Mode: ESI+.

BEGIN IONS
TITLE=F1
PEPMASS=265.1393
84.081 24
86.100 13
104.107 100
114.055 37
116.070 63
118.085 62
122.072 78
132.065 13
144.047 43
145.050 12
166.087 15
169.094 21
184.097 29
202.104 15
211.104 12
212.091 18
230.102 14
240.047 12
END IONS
Tentative composition C10H21N2O6+. A better scan would help confirm this. (p = 0.78). Observed at 15 s.
Assigned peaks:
  230.102 = C10H16NO5+ (loss of H2O + NH3)
  212.091 = C10H14NO4+ (loss of 2 H2O + NH3)
  132.065 = C5H10NO3+
  122.072 = C8H10O+•
  118.085 = C5H12NO2+
  116.070 = C5H10NO2+
  114.055 = C5H8NO2+
  104.107 = C5H14NO+
  84.081 = C5H10N+

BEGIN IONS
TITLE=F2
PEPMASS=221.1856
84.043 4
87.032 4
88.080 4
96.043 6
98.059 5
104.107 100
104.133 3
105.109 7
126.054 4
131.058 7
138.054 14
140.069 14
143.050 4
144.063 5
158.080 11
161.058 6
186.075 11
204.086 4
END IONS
Fragments with one fitting formula: 104.107 C5H14NO+. Formula: undetermined. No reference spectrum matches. Observed at 16 s.

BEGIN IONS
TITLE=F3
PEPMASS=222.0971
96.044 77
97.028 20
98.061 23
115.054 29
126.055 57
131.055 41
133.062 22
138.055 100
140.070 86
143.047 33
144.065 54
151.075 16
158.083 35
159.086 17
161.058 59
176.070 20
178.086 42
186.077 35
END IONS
[M+H]+ of C8H15NO6; a weak lead is N-acetylglucosamine, CC(=O)NC1C(O)OC(CO)C(O)C1O or something close to it. (p = 0.58). Observed at 18 s.
Possible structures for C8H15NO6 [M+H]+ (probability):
  N-acetylglucosamine, CC(=O)NC1C(O)OC(CO)C(O)C1O, p=0.10
  N-Acetyl-D-Mannosamine, CC(=O)NC(C=O)C(O)C(O)C(O)CO, p=0.08
  CN(C=O)C1C(O)OC(CO)C(O)C1O, p=0.04
  none of these, p=0.78
Assigned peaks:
  186.077 = C8H12NO4+ (loss of 2 H2O)
  144.065 = C6H10NO3+ (loss of C2H6O3)
  140.070 = C7H10NO2+ (loss of CH6O4)
  138.055 = C7H8NO2+ (loss of CH8O4)
  126.055 = C6H8NO2+ (loss of C2H8O4)
  97.028 = C5H5O2+
  96.044 = C5H6NO+

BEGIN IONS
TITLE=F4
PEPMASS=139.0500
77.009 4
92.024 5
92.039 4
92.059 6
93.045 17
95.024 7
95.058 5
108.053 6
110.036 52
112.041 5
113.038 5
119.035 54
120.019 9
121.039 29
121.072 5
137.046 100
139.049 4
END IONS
C6H7N2O2+; most likely C6H6N2O2 as [M+H]+. No structure assigned. Much of the strong signal is not assigned to this ion. Observed at 21 s.

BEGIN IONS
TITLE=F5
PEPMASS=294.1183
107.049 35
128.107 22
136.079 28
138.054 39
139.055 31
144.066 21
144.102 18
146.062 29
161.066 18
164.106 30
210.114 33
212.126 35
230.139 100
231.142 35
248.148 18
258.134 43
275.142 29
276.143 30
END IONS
Tentative composition C11H20NO8+. Observed at 24 s.

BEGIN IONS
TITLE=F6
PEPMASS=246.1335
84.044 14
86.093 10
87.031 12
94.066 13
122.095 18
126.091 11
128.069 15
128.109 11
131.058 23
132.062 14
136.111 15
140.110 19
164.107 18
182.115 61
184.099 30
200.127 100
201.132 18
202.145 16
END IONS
Ion formula C11H20NO5+; adduct and structure open. Observed at 25 s.

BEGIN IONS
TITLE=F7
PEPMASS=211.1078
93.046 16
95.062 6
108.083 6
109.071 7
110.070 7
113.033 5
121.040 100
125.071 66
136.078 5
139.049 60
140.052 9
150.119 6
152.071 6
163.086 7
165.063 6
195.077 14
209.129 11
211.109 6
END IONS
C10H15N2O3+; most likely C10H14N2O3 as [M+H]+. No structure assigned. (p = 0.80). Observed at 25 s.
Assigned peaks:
  211.109 = C10H15N2O3+ precursor
  163.086 = C9H11N2O+ (loss of CH4O2)
  152.071 = C8H10NO2+ (loss of C2H5NO)
  125.071 = C6H9N2O+ (loss of C4H6O2)
  121.040 = C6H5N2O+ (loss of C4H10O2)

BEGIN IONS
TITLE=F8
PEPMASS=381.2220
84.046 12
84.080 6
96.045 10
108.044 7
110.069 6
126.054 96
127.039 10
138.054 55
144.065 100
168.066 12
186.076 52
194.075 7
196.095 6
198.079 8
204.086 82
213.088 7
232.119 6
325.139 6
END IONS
Tentative composition C16H33N2O8+. Likely class: Organooxygen compounds. (p = 0.67). Observed at 26 s.
Assigned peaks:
  204.086 = C8H14NO5+
  186.076 = C8H12NO4+
  168.066 = C8H10NO3+
  144.065 = C6H10NO3+
  138.054 = C7H8NO2+
  127.039 = C6H7O3+
  126.054 = C6H8NO2+
  108.044 = C6H6NO+
  96.045 = C5H6NO+
  84.080 = C5H10N+

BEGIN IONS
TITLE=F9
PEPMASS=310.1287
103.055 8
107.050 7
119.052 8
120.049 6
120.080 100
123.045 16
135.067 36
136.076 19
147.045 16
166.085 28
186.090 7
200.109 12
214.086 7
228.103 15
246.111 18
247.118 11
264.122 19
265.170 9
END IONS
C15H20NO6+; most likely C15H19NO6 as [M+H]+. No structure assigned. Likely class: Carboxylic acids and derivatives. (p = 0.78). Observed at 27 s.
Assigned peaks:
  264.122 = C14H18NO4+ (loss of CH2O2)
  214.086 = C13H12NO2+ (loss of C2H8O4)
  166.085 = C9H12NO2+
  136.076 = C8H10NO+
  135.067 = C8H9NO+•
  120.080 = C8H10N+
  103.055 = C8H7+

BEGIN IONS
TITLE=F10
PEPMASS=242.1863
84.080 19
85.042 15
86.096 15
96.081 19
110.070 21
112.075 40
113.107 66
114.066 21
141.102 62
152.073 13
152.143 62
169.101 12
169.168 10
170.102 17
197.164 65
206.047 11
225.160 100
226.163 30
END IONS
C12H24N3O2+; most likely C12H23N3O2 as [M+H]+. No structure assigned. (p = 0.79). Observed at 34 s.
Possible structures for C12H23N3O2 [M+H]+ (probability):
  3-(4-aminobutyl)-6-(2-methylpropyl)piperazine-2,5-dione, CC(C)CC1NC(=O)C(CCCCN)NC1=O, p=0.24
  3-(4-aminobutyl)-6-[(2S)-butan-2-yl]piperazine-2,5-dione, CCC(C)C1NC(=O)C(CCCCN)NC1=O (in silico), p=0.06
  none of these, p=0.70
Assigned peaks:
  197.164 = C11H21N2O+ (loss of CH3NO)
  152.143 = C10H18N+ (loss of C2H6N2O2)
  141.102 = C7H13N2O+
  114.066 = C4H8N3O+
  113.107 = C6H13N2+
  112.075 = C6H10NO+
  96.081 = C6H10N+
  86.096 = C5H12N+
  84.080 = C5H10N+

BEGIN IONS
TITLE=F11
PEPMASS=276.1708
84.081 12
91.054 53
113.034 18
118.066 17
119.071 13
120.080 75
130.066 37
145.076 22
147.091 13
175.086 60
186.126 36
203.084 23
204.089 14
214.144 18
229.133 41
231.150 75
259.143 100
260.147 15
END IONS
C15H22N3O2+; most likely C15H21N3O2 as [M+H]+. No structure assigned. Likely class: Carboxylic acids and derivatives. (p = 0.89). Observed at 35 s.
Possible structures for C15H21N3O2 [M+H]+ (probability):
  3-(4-aminobutyl)-6-benzylpiperazine-2,5-dione, NCCCCC1NC(=O)C(Cc2ccccc2)NC1=O, p=0.17
  CC(C)(N)CC1NC(=O)C(Cc2ccccc2)NC1=O (in silico), p=0.05
  none of these, p=0.78
Assigned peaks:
  259.143 = C15H19N2O2+ (loss of NH3)
  229.133 = C14H17N2O+ (loss of CH5NO)
  204.089 = C11H12N2O2+•
  186.126 = C13H16N+ (loss of C2H6N2O2)
  175.086 = C10H11N2O+
  147.091 = C9H11N2+
  145.076 = C9H9N2+
  120.080 = C8H10N+
  118.066 = C8H8N+
  113.034 = C4H5N2O2+
  91.054 = C7H7+
  84.081 = C5H10N+

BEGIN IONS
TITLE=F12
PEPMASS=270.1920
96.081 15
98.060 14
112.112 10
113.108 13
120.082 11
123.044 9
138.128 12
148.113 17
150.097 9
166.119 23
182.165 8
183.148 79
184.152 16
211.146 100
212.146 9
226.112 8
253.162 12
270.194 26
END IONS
Tentative composition C12H24N5O2+. Observed at 41 s.

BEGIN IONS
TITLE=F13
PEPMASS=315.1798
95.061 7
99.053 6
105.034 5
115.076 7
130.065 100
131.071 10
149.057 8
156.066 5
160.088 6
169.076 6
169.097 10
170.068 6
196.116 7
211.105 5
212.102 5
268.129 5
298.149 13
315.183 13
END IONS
C17H23N4O2+; most likely C17H22N4O2 as [M+H]+. No structure assigned. A better scan would help confirm this. (p = 0.81). Observed at 41 s.
Assigned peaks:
  315.183 = C17H23N4O2+ precursor
  169.097 = C8H13N2O2+
  169.076 = C11H9N2+
  130.065 = C9H8N+
  115.076 = C6H11O2+
  105.034 = C7H5O+

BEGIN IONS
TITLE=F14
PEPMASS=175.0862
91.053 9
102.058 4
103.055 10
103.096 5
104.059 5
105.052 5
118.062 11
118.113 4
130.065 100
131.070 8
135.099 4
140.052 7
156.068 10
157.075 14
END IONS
C10H11N2O+; most likely C10H10N2O as [M+H]+. No structure assigned. A better scan would help confirm this. (p = 0.92). Observed at 48 s.
Possible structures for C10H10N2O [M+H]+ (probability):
  2-amino-1-(1H-indol-3-yl)ethanone, NCC(=O)c1c[nH]c2ccccc12, p=0.31
  none of these, p=0.69
Assigned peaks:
  157.075 = C10H9N2+ (loss of H2O)
  156.068 = C10H8N2+•
  130.065 = C9H8N+ (loss of CH3NO)
  91.053 = C7H7+ (loss of C3H4N2O)

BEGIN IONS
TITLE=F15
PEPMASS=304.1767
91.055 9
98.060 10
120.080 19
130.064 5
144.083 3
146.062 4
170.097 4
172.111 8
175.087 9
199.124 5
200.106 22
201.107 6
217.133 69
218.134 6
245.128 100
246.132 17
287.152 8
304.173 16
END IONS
Likely N=C(N)NCCCC1NC(=O)C(Cc2ccccc2)NC1=O or a close isomer (C15H21N5O2, [M+H]+). Likely class: Carboxylic acids and derivatives. (p = 0.73). Observed at 49 s.
Possible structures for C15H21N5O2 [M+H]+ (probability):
  N=C(N)NCCCC1NC(=O)C(Cc2ccccc2)NC1=O, p=0.73
  none of these, p=0.27
Assigned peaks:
  304.173 = C15H22N5O2+ precursor
  245.128 = C14H17N2O2+ (loss of CH5N3)
  217.133 = C13H17N2O+ (loss of C2H5N3O)
  200.106 = C13H14NO+
  175.087 = C10H11N2O+
  172.111 = C12H14N+
  130.064 = C9H8N+
  120.080 = C8H10N+
  98.060 = C5H8NO+
  91.055 = C7H7+

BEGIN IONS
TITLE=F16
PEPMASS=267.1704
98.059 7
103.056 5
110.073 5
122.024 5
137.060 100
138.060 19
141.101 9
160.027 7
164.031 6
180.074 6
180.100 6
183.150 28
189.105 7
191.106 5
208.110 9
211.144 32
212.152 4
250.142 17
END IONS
C14H23N2O3+; most likely C14H22N2O3 as [M+H]+. No structure assigned. (p = 0.74). Observed at 54 s.
Assigned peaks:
  250.142 = C14H20NO3+ (loss of NH3)
  211.144 = C11H19N2O2+ (loss of C3H4O)
  191.106 = C12H15O2+ (loss of C2H8N2O)
  183.150 = C10H19N2O+ (loss of C4H4O2)
  180.100 = C10H14NO2+ (loss of C4H9NO)
  137.060 = C8H9O2+
  122.024 = C6H4NO2+
  98.059 = C5H8NO+

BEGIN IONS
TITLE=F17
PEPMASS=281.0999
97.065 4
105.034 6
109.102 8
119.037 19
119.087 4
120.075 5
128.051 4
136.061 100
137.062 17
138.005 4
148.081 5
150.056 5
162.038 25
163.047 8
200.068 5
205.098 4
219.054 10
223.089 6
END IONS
C10H13N6O4+; most likely C10H12N6O4 as [M+H]+. No structure assigned. A better scan would help confirm this. (p = 0.87). Observed at 56 s.
Possible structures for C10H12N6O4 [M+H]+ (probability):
  3-hydroxy-2-(7H-purin-6-ylcarbamoylamino)butanoic acid, CC(O)C(NC(=O)Nc1ncnc2nc[nH]c12)C(=O)O, p=0.19
  5-(6-aminopurin-9-yl)-3,4-dihydroxyoxolane-2-carboxamide, NC(=O)C1OC(n2cnc3c(N)ncnc32)C(O)C1O, p=0.05
  none of these, p=0.76
Assigned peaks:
  119.037 = C7H5NO+•
  97.065 = C6H9O+

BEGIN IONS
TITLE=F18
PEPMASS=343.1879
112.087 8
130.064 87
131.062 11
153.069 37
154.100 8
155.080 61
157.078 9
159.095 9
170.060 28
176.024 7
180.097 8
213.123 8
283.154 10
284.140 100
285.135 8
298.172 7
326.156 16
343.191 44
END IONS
C17H23N6O2+; most likely C17H22N6O2 as [M+H]+. No structure assigned. A better scan would help confirm this. (p = 0.71). Observed at 59 s.
Assigned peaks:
  343.191 = C17H23N6O2+ precursor
  285.135 = C15H17N4O2+ (loss of C2H6N2)
  283.154 = C16H19N4O+ (loss of CH4N2O)
  170.060 = C11H8NO+
  155.080 = C7H11N2O2+
  153.069 = C12H9+
  130.064 = C9H8N+
  112.087 = C5H10N3+

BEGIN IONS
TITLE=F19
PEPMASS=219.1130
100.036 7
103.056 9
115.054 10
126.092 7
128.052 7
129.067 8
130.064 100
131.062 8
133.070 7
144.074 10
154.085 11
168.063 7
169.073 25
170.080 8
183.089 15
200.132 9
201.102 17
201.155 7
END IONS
C12H15N2O2+; most likely C12H14N2O2 as [M+H]+. No structure assigned. (p = 0.79). Observed at 62 s.
Assigned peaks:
  201.102 = C12H13N2O+ (loss of H2O)
  130.064 = C9H8N+ (loss of C3H7NO2)
  115.054 = C9H7+

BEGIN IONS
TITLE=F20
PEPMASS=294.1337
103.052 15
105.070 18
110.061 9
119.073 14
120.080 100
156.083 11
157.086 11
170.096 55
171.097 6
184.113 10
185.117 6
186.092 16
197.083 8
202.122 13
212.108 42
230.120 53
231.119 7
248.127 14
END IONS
Tentative composition C15H20NO5+. A better scan would help confirm this. (p = 0.81). Observed at 73 s.
Assigned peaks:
  248.127 = C14H18NO3+ (loss of CH2O2)
  202.122 = C13H16NO+ (loss of C2H4O4)
  186.092 = C12H12NO+
  185.117 = C10H17O3+
  170.096 = C12H12N+
  157.086 = C8H13O3+
  120.080 = C8H10N+
  119.073 = C8H9N+•
  105.070 = C8H9+

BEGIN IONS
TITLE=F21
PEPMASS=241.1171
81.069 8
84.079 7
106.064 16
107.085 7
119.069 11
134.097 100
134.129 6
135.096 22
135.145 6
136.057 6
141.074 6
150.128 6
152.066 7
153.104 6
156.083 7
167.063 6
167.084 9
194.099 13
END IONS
Tentative composition C11H17N2O4+. A better scan would help confirm this. (p = 0.74). Observed at 74 s.
Assigned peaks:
  134.097 = C9H12N+
  107.085 = C8H11+
  81.069 = C6H9+

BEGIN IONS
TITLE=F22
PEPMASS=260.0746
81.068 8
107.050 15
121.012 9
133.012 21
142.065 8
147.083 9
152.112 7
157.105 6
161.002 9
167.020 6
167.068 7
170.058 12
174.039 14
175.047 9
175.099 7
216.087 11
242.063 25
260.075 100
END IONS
Tentative composition C14H14NO2S+. A better scan would help confirm this. Observed at 99 s.

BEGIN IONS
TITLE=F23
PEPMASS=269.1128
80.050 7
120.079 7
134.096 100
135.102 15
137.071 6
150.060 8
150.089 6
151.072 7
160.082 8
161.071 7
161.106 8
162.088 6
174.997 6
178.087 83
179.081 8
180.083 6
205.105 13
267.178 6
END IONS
Tentative composition C12H17N2O5+. Observed at 101 s.

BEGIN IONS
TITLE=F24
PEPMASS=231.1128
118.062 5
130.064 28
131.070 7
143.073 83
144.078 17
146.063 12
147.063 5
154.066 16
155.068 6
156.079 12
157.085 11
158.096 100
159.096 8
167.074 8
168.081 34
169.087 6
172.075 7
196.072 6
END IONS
Likely Tetrahydroharman-3-carboxylic acid, CC1NC(C(=O)O)Cc2c1[nH]c1ccccc21 (C13H14N2O2, [M+H]+). Likely class: Harmala alkaloids. A better scan would help confirm this. (p = 0.80). Observed at 133 s.
Possible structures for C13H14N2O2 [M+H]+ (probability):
  Tetrahydroharman-3-carboxylic acid, CC1NC(C(=O)O)Cc2c1[nH]c1ccccc21, p=0.80
  none of these, p=0.20
Assigned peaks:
  172.075 = C11H10NO+ (loss of C2H5NO)
  168.081 = C12H10N+ (loss of CH5NO2)
  158.096 = C11H12N+ (loss of C2H3NO2)
  154.066 = C11H8N+ (loss of C2H7NO2)
  143.073 = C10H9N+•

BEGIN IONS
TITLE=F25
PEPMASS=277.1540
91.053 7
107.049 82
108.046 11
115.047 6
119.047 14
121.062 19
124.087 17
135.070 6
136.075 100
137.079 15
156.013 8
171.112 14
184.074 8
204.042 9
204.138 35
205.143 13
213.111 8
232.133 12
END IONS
[M+H]+ of C15H20N2O3; a weak lead is Cyclo(Tyr-Leu), CC(C)CC1NC(=O)C(Cc2ccc(O)cc2)NC1=O or something close to it. A better scan would help confirm this. (p = 0.54). Observed at 156 s.
Possible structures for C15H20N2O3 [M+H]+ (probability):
  Cyclo(Tyr-Leu), CC(C)CC1NC(=O)C(Cc2ccc(O)cc2)NC1=O, p=0.42
  CCC(C)C1NC(=O)C(Cc2ccc(O)cc2)NC1=O, p=0.06
  none of these, p=0.52
Assigned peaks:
  232.133 = C14H18NO2+ (loss of CH3NO)
  204.138 = C13H18NO+ (loss of C2H3NO2)
  184.074 = C12H10NO+ (loss of C3H11NO2)
  171.112 = C8H15N2O2+
  136.075 = C8H10NO+
  107.049 = C7H7O+

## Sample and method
Organism: Mus musculus
MS platform: impact
Study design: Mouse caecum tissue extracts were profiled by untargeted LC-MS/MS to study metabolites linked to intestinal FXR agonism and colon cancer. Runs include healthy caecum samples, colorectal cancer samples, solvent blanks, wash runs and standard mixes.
Extract: methanol-water (1:1)
Material: caecum tissue
Method: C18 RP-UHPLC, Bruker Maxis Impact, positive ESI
Health: healthy
Title: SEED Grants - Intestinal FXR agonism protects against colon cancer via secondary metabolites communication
